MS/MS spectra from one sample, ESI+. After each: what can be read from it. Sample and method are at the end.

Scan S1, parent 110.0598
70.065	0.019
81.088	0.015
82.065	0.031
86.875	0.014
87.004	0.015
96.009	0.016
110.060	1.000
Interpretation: [M+H]+ of C6H7NO; best candidate, uncertain: Cn1cccc1C=O. Retention 5.5 min.

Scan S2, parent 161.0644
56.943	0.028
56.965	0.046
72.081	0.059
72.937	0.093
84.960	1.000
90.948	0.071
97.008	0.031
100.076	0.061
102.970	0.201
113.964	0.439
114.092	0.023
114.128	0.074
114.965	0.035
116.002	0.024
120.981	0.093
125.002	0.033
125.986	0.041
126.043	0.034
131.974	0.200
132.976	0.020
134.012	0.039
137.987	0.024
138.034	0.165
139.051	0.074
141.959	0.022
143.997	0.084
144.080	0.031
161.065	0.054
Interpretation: No confident match or formula. Retention 9.2 min.

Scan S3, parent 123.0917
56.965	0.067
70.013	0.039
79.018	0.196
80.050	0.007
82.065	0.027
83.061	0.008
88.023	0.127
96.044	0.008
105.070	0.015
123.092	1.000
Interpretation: Tentative composition C7H11N2+. May be an in-source fragment. Retention 5.9 min.

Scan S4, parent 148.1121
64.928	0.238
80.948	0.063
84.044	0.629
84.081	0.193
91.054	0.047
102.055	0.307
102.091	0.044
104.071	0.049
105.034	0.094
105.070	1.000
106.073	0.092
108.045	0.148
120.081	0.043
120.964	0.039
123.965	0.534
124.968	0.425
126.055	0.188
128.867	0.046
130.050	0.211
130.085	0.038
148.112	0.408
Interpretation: Tentative composition C10H14N+. Some main peaks are unassigned, so the spectrum may be mixed. Retention 5.9 min.

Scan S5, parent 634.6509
59.050	0.155 C3H7O+
67.054	0.055 C5H7+
95.085	0.050 C7H11+
117.091	0.041 C6H13O2+
139.846	0.035
147.837	0.035
154.937	0.035
158.963	0.041
225.920	0.038
264.268	0.063 C18H34N+
265.271	0.071
266.284	1.000 C18H36N+
267.287	0.059
268.298	0.058 C18H38N+
284.294	0.044 C18H38NO+
306.973	0.033
368.387	0.250 C24H50NO+
616.633	0.076
634.645	0.044 C42H84NO2+ precursor
Interpretation: C42H84NO2+; most likely C42H83NO2 as [M+H]+. No structure assigned. Retention 3.5 min.
Possible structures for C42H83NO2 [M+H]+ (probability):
- 0.30 N-[(E,2S,3R)-3-hydroxyoctadec-4-en-2-yl]tetracosanamide, CCCCCCCCCCCCCC=CC(O)C(C)NC(=O)CCCCCCCCCCCCCCCCCCCCCCC
- 0.04 CCCCCCCCCCCCCC=CCC(CO)NC(=O)CCCCCCCCCCCCCCCCCCCCCCC (in silico)
- 0.66 none of these

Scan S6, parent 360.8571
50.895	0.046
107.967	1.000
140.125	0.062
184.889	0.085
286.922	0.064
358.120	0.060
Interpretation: Likely inorganic or metal-containing ion. Retention 5.8 min.

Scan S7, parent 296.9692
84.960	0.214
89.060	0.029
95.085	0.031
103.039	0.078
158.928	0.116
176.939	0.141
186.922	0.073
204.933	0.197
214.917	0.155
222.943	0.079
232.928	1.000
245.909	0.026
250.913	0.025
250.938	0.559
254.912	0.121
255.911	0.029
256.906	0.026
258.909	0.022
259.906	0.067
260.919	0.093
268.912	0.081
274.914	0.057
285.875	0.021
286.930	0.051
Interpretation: Likely inorganic or metal-containing ion. Retention 9.1 min.

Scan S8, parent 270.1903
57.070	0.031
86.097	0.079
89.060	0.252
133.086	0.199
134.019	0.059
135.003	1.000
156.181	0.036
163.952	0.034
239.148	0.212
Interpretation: Precursor loses CH5N to 239.148. By mass alone: 86.097 C5H12N+. Retention 2.4 min.

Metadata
Instrument: Q Exactive
Study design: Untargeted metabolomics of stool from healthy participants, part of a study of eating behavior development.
Run type: blank
Method: C18 RP-UHPLC, Q Exactive, positive mode
Title: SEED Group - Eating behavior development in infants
